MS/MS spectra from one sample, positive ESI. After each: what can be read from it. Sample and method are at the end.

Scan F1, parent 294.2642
(81.0703 3)
(83.0859 3)
(85.0648 3)
(85.1013 18) (C6H13+)
(89.0599 100)
(93.0698 3)
(95.0492 2)
(95.0856 6) (C7H11+)
(107.0704 3)
(107.0856 3)
(119.0856 3)
(121.1014 4)
(133.0862 32)
(149.0960 3)
(150.0996 3)
(151.0968 89) (C6H15O4+)
(161.0959 8)
(165.0549 5)
(171.1383 10)
(175.1111 3)
(192.1384 3)
(202.1671 4)
(203.1066 10)
(221.1179 20)
(230.1622 7)
(234.1941 4)
(245.1175 4)
(245.1535 4)
(248.1730 5)
(248.2012 12)
(258.1564 3)
(259.1700 3)
(276.1681 6)
(277.1790 5)
(277.2162 4)
(277.2395 27)
Best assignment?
Ion C15H36NO4+, likely [M+NH4]+ of C15H32O4; structure open. This scan alone may not settle the call. Estimated probability 0.91. RT = 595 s.
Chance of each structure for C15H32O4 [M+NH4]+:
20% 2-[2-(2-nonoxyethoxy)ethoxy]ethanol, CCCCCCCCCOCCOCCOCCO
3% 2-[2-(2-nonan-2-yloxyethoxy)ethoxy]ethanol, CCCCCCCC(C)OCCOCCOCCO
77% something else

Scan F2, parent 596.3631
(81.0338 33) (C5H5O+)
(81.0700 15) (C6H9+)
(83.0858 9) (C6H11+)
(85.1012 7) (C6H13+)
(89.0598 19) (C4H9O2+)
(93.0699 6) (C7H9+)
(95.0856 27) (C7H11+)
(97.0286 9) (C5H5O2+)
(97.1009 12) (C7H13+)
(99.0441 6) (C5H7O2+)
(105.0697 7) (C8H9+)
(107.0859 8) (C8H11+)
(109.0286 100) (C6H5O2+)
(109.0645 5) (C7H9O+)
(109.1015 23) (C8H13+)
(111.0806 6) (C7H11O+)
(123.0808 7) (C8H11O+)
(123.1171 13) (C9H15+)
(125.0961 7) (C8H13O+)
(127.0392 66) (C6H7O3+)
(133.0648 7) (C9H9O+)
(133.0861 10) (C6H13O3+)
(135.0803 6) (C9H11O+)
(145.1012 5) (C11H13+)
(161.0964 7) (C11H13O+)
(184.0732 5)
(197.1905 21) (C13H25O+)
(229.0711 7) (C10H13O6+)
(239.1491 15) (C10H23O6+)
(243.0867 76) (C11H15O6+)
(259.1706 5)
(311.1253 8)
(313.1234 9) (C22H17O2+)
(383.2451 14)
(397.2608 21)
(457.2781 6)
Best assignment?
Ion C28H54NO12+, likely [M+NH4]+ of C28H50O12; structure open. Class: Saccharolipids. This scan alone may not settle the call. Estimated probability 0.87. RT = 622 s

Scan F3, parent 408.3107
(79.0546 4) (C6H7+)
(81.0700 8) (C6H9+)
(83.0855 7) (C6H11+)
(85.1015 18) (C6H13+)
(86.1047 6)
(87.0443 6) (C4H7O2+)
(89.0599 100)
(90.0633 15)
(93.0699 5) (C7H9+)
(95.0855 12) (C7H11+)
(97.1011 5) (C7H13+)
(99.0442 4) (C5H7O2+)
(99.0807 8) (C6H11O+)
(109.1014 4) (C8H13+)
(113.0964 6) (C7H13O+)
(119.0856 5) (C9H11+)
(121.1013 5) (C9H13+)
(133.0860 40)
(134.0894 8)
(151.0970 3)
(177.1121 6)
(179.1066 4) (C11H15O2+)
(190.1161 3)
(195.1230 14)
(227.1645 15) (C13H23O3+)
(239.1486 5)
(240.1513 4)
(241.1798 12) (C14H25O3+)
(241.2162 9) (C15H29O2+)
(243.1949 5) (C14H27O3+)
(291.1975 4)
(309.2055 5) (C18H29O4+)
(363.3109 12)
(377.3240 4)
(398.0904 3)
What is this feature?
Tentative composition C24H42NO4+. Estimated probability 0.84. RT = 646 s

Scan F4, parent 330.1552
(75.0444 100) (C3H7O2+)
(81.0700 5) (C6H9+)
(95.0855 6) (C7H11+)
(98.9843 100)
(107.0854 9) (C8H11+)
(109.1011 6) (C8H13+)
(119.0856 6) (C9H11+)
(121.1012 7) (C9H13+)
(137.0961 6) (C9H13O+)
(149.0959 7) (C10H13O+)
(161.1329 6) (C12H17+)
(165.0912 23) (C10H13O2+)
(167.0708 6) (C9H11O3+)
(174.9923 7)
(175.0755 5) (C11H11O2+)
(193.0862 31) (C11H13O3+)
(207.1018 7) (C12H15O3+)
(211.0960 8) (C11H15O4+)
(221.0813 26) (C12H13O4+)
(221.1158 8)
(231.1381 7)
(235.1694 15)
(237.1489 5) (C14H21O3+)
(239.1272 9) (C13H19O4+)
(245.1536 5)
(249.1486 7)
(253.1072 53) (C13H17O5+)
(253.1439 26) (C14H21O4+)
(263.1648 22)
(269.2675 27)
(281.1024 6) (C14H17O6+)
(281.1750 13)
(295.1910 7)
(299.1139 18)
(313.1290 6) (C15H21O7+)
(313.2017 6)
Identity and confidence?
Tentative composition C15H24NO7+. The call may need more than this one scan. Estimated probability 0.62. RT = 562 s

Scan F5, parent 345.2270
(81.0703 23) (C6H9+)
(83.0858 14) (C6H11+)
(85.0650 12) (C5H9O+)
(93.0700 21) (C7H9+)
(95.0857 31) (C7H11+)
(97.1013 12) (C7H13+)
(101.0597 19) (C5H9O2+)
(105.0336 43) (C7H5O+)
(106.0371 24)
(107.0857 17) (C8H11+)
(109.1014 16) (C8H13+)
(111.0440 41) (C6H7O2+)
(111.0807 12) (C7H11O+)
(115.0752 20) (C6H11O2+)
(121.1015 32) (C9H13+)
(129.0551 21) (C6H9O3+)
(133.1014 16) (C10H13+)
(135.1169 34) (C10H15+)
(137.0600 12) (C8H9O2+)
(143.0704 20) (C7H11O3+)
(153.1272 12) (C10H17O+)
(161.1327 13) (C12H17+)
(163.0758 39) (C10H11O2+)
(164.0791 29)
(165.0808 26)
(179.1068 16) (C11H15O2+)
(229.0810 100)
(231.1384 22) (C15H19O2+)
(257.1116 12)
(263.2011 70) (C17H27O2+)
(285.1862 18)
(295.2266 15)
(296.2296 22)
(313.1414 17)
(313.1794 17)
(327.1961 14)
Best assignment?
Tentative composition C18H33O6+. This ion alone may not settle the call. Estimated probability 0.72. RT = 621 s

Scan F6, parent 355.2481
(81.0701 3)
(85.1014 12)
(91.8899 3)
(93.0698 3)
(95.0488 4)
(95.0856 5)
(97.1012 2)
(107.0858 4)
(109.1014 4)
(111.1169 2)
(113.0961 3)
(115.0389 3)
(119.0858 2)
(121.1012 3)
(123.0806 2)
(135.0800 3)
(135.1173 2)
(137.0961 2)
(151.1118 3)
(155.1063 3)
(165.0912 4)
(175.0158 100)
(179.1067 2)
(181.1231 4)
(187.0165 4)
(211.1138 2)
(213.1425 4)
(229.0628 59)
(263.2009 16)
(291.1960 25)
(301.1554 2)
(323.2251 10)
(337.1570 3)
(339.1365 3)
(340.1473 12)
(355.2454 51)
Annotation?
Composition C20H35O5+; not identified further. This scan alone may not settle the call. RT = 642 s

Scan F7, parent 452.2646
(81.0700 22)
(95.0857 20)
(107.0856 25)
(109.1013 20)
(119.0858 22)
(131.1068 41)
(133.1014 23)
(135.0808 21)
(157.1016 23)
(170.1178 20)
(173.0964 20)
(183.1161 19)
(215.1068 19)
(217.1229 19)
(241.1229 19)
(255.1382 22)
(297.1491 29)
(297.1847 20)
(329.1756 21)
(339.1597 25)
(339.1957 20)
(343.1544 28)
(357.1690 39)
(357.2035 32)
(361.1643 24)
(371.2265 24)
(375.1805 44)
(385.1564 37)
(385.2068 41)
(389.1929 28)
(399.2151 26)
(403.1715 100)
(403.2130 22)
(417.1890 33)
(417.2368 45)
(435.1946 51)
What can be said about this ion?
Ion C24H38NO7+, likely [M+NH4]+ of C24H34O7; structure open. RT = 558 s

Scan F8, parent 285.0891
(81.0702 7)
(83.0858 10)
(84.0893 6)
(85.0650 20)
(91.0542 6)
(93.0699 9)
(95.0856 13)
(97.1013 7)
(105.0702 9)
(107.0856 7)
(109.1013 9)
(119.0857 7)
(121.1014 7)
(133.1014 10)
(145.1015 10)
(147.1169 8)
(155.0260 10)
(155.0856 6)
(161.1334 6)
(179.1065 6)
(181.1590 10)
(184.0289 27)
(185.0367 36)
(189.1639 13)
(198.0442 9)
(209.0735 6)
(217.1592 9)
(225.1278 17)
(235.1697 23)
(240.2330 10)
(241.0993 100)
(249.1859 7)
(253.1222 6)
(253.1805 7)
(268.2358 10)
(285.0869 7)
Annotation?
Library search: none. Ranked ion formulas (unconfirmed): C13H18O5P+ (score 0.21, explains 68%); C14H18ClO4+ (score 0.10, explains 68%). Precursor loses CO2 to 241.0993. Fragments with one fitting formula: 155.0856 C12H11+, 147.1169 C11H15+, 145.1015 C11H13+, 133.1014 C10H13+, 121.1014 C9H13+, 119.0857 C9H11+, 109.1013 C8H13+, 107.0856 C8H11+, 105.0702 C8H9+, 97.1013 C7H13+, 95.0856 C7H11+, 93.0699 C7H9+, 91.0542 C7H7+, 85.0650 C5H9O+, 83.0858 C6H11+, 81.0702 C6H9+. RT = 598 s

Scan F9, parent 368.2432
(85.0650 10) (C5H9O+)
(93.0700 2)
(107.0857 3)
(125.0963 4)
(149.0235 2)
(153.0911 5) (C9H13O2+)
(167.1068 13) (C10H15O2+)
(171.1020 3)
(189.1122 2)
(193.0861 15) (C11H13O3+)
(203.1278 2)
(205.1224 2)
(219.1382 15) (C14H19O2+)
(220.1416 26)
(221.0447 3)
(235.1332 100) (C14H19O3+)
(261.1852 4) (C17H25O2+)
(273.1852 6) (C18H25O2+)
(291.1960 3)
(301.1802 27) (C19H25O3+)
(304.1992 3)
(319.1909 45) (C19H27O4+)
(319.2249 2)
(337.2011 6) (C19H29O5+)
(351.2169 4) (C20H31O5+)
Which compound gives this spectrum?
Ion C20H34NO5+, likely [M+NH4]+ of C20H30O5; structure open. Estimated probability 0.88. RT = 635 s

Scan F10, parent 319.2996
(79.0548 9) (C6H7+)
(81.0702 79) (C6H9+)
(83.0857 13) (C6H11+)
(85.1013 9) (C6H13+)
(89.0600 45)
(91.0543 5) (C7H7+)
(91.8915 7)
(93.0699 12) (C7H9+)
(95.0857 86) (C7H11+)
(97.1013 13) (C7H13+)
(105.0705 6) (C8H9+)
(107.0854 8) (C8H11+)
(109.1014 44) (C8H13+)
(111.0811 4) (C7H11O+)
(119.0855 7) (C9H11+)
(121.1014 14) (C9H13+)
(123.1168 25) (C9H15+)
(133.0860 9)
(133.1007 4) (C10H13+)
(135.1171 13) (C10H15+)
(137.1327 9) (C10H17+)
(141.0504 3)
(147.1167 12) (C11H15+)
(149.1328 6) (C11H17+)
(151.0969 13)
(161.1330 6) (C12H17+)
(175.1489 4) (C13H19+)
(203.1783 4)
(215.1484 3)
(221.2256 4)
(235.2041 4)
(301.2899 23) (C22H37+)
(305.3267 3)
(319.3005 100) (C22H39O+ (precursor))
What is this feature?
Tentative composition C22H39O+. Estimated probability 0.82. RT = 716 s

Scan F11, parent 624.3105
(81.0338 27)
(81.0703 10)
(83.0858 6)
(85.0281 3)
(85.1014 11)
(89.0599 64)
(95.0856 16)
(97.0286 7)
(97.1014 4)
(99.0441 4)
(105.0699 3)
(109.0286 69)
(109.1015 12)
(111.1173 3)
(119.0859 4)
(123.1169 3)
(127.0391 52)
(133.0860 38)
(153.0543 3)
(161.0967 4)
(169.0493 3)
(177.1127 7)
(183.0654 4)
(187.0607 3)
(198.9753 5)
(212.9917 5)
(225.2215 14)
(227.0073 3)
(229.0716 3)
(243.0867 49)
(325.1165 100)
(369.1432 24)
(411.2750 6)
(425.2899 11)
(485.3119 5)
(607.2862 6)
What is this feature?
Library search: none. No formula scored well. Fragments with one fitting formula: 133.0860 C6H13O3+, 127.0391 C6H7O3+, 109.1015 C8H13+, 109.0286 C6H5O2+, 97.0286 C5H5O2+, 95.0856 C7H11+, 89.0599 C4H9O2+, 85.1014 C6H13+, 83.0858 C6H11+, 81.0703 C6H9+, 81.0338 C5H5O+. Commonly read as 133.0860 (polyethylene glycol unit), 89.0599 (polyethylene glycol unit), though other structures fit. RT = 645 s

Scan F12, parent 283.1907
(79.0545 12) (C6H7+)
(81.0701 41) (C6H9+)
(83.0493 7) (C5H7O+)
(83.0857 16) (C6H11+)
(85.0649 7) (C5H9O+)
(93.0700 18) (C7H9+)
(95.0857 38) (C7H11+)
(97.0648 17) (C6H9O+)
(97.1014 11) (C7H13+)
(105.0698 7) (C8H9+)
(107.0857 19) (C8H11+)
(109.1013 26) (C8H13+)
(111.0803 7) (C7H11O+)
(119.0853 9) (C9H11+)
(121.1013 33) (C9H13+)
(123.1170 14) (C9H15+)
(133.1011 13) (C10H13+)
(135.0806 6) (C9H11O+)
(135.1170 26) (C10H15+)
(141.1275 12) (C9H17O+)
(145.1013 7) (C11H13+)
(147.1170 19) (C11H15+)
(149.1324 8) (C11H17+)
(159.1170 6)
(163.1481 8) (C12H19+)
(173.1323 7) (C13H17+)
(187.1483 6) (C14H19+)
(195.1017 63) (C11H15O3+)
(195.1755 8) (C13H23O+)
(223.1698 7) (C14H23O2+)
(229.1956 18)
(247.2059 21)
(251.1644 65) (C15H23O3+)
(251.2010 14)
(265.2165 100)
(283.1903 8) (C16H27O4+ (precursor))
Which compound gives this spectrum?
Ion C16H27O4+, likely [M+H]+ of C16H26O4; structure open. Estimated probability 0.91. RT = 612 s

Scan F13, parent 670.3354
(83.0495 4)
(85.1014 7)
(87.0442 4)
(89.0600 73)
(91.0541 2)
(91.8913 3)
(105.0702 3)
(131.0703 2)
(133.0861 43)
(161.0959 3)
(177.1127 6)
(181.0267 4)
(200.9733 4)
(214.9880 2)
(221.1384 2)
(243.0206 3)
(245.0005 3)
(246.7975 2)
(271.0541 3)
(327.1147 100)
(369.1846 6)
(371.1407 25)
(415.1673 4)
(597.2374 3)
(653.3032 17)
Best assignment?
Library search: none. No formula scored well. Fragments with one fitting formula: 133.0861 C6H13O3+, 89.0600 C4H9O2+, 85.1014 C6H13+. Commonly read as 133.0861 (polyethylene glycol unit), 89.0600 (polyethylene glycol unit), though other structures fit. RT = 644 s

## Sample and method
Source given for the study: Ocean Environmental Samples
Acquired on: Q Exactive
Study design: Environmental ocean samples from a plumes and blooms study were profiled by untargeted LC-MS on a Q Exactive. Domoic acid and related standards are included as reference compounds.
Method: Q Exactive LC-MS
Project: 220420 PlumesBlooms EnvMetabOrbi
